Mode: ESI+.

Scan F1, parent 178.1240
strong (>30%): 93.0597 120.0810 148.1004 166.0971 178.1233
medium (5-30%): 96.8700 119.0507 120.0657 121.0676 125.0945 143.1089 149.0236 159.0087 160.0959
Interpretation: Neutral losses: C3H9N to 119.0507. Low-mass fragments fit 120.0810 C8H10N+. Commonly read as 120.0810 (phenylalanine immonium), though other structures fit. Observed at 4.0 min.

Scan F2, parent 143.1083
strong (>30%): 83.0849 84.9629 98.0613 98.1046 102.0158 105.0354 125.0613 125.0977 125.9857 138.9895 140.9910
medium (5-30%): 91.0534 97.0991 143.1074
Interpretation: Neutral losses: H2O to 125.0977. Observed at 4.0 min.

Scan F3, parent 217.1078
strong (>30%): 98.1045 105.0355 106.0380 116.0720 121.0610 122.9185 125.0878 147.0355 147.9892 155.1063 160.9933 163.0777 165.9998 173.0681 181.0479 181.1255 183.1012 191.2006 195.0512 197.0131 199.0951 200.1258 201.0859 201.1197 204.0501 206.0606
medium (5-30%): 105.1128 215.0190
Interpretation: Neutral losses: H2O to 199.0951. Low-mass fragments fit 155.1063 C9H15O2+. Observed at 4.1 min.

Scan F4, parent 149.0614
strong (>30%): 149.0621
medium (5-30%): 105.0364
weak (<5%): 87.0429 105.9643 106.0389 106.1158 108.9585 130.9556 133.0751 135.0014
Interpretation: Low-mass fragments fit 87.0429 C4H7O2+. Observed at 4.2 min.

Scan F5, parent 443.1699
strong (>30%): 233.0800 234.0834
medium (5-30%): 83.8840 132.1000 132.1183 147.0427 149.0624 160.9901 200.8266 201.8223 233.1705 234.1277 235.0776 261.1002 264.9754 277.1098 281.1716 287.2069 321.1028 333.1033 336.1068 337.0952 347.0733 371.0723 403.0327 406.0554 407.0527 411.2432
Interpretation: Ion formula probably C22H28NaO8+. This scan alone may not settle the call. Observed at 4.4 min.

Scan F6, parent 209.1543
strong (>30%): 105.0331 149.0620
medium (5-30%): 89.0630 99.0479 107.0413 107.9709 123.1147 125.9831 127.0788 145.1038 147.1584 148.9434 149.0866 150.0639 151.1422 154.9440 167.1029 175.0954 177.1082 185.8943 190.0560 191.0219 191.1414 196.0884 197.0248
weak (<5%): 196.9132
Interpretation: Ion formula probably C13H21O2+. Some main peaks are unassigned, so the spectrum may be mixed. Observed at 4.7 min.

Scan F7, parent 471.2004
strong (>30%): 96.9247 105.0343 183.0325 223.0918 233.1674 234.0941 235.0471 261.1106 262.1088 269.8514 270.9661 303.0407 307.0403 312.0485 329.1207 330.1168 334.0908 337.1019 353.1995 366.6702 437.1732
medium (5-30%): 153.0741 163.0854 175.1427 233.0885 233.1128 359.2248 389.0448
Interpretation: Ion formula probably C24H32NaO8+. This scan alone may not settle the call. Some main peaks are unassigned, so the spectrum may be mixed. Observed at 4.7 min.

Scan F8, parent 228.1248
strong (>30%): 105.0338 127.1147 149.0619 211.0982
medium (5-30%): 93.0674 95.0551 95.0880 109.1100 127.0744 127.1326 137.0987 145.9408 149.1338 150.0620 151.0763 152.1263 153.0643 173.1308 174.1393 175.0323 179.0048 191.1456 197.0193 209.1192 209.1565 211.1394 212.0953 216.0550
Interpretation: Ion formula probably C11H18NO4+. This scan alone may not settle the call. Some main peaks are unassigned, so the spectrum may be mixed. Observed at 5.0 min.

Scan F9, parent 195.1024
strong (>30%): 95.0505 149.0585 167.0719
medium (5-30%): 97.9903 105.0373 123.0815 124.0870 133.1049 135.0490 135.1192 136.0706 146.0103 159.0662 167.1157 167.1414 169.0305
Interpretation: Likely formula C11H14O3 ([M+H]+, ion C11H15O3+). Observed at 5.2 min.

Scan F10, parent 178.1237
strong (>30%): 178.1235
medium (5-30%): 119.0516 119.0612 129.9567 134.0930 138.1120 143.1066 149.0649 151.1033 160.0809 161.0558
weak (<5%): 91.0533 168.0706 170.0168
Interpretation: Low-mass fragments fit 91.0533 C7H7+. Commonly read as 91.0533 (benzyl or tropylium), though other structures fit. Observed at 5.2 min.

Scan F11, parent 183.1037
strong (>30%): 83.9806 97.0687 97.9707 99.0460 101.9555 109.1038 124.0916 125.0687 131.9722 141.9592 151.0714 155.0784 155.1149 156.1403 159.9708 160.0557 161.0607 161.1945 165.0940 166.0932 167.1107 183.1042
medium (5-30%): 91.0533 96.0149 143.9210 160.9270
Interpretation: Neutral losses: C2H2O3 to 109.1038. Observed at 5.3 min.

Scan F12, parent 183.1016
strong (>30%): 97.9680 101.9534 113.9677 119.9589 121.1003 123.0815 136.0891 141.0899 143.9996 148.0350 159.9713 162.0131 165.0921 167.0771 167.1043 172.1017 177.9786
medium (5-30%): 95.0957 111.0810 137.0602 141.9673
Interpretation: Neutral losses: C2H2O to 141.0899, C2H6O to 137.0602. Low-mass fragments fit 121.1003 C9H13+, 111.0810 C7H11O+. Observed at 5.7 min.

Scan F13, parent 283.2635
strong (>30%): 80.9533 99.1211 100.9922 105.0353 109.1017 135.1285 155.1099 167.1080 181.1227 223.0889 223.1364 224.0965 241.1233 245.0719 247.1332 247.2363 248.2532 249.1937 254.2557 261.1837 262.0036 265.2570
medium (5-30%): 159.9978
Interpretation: Ion formula probably C18H35O2+. May be an in-source fragment. Some main peaks are unassigned, so the spectrum may be mixed. Observed at 5.7 min.

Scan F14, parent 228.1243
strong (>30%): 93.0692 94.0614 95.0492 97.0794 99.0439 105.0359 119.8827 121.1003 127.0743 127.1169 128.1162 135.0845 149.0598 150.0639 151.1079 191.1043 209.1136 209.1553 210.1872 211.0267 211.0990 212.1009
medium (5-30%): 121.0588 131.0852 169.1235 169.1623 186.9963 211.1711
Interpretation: Ion formula probably C11H18NO4+. The call may need more than this one scan. Some main peaks are unassigned, so the spectrum may be mixed. Observed at 5.8 min.

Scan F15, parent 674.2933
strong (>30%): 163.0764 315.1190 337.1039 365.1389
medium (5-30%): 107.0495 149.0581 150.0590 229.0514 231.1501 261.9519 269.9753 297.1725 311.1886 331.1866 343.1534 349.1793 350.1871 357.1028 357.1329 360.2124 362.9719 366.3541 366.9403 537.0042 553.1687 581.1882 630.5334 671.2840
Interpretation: Neutral losses: C12H20O10 to 350.1871. Low-mass fragments fit 107.0495 C7H7O+. Observed at 5.8 min.

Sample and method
Sample origin: Homo sapiens
Mass spectrometer: maXis
Preparation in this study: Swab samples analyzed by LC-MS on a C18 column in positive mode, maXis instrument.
Material: skin swab, navel
Method: C18 column, positive mode, maXis
Dataset: Surferbiome London
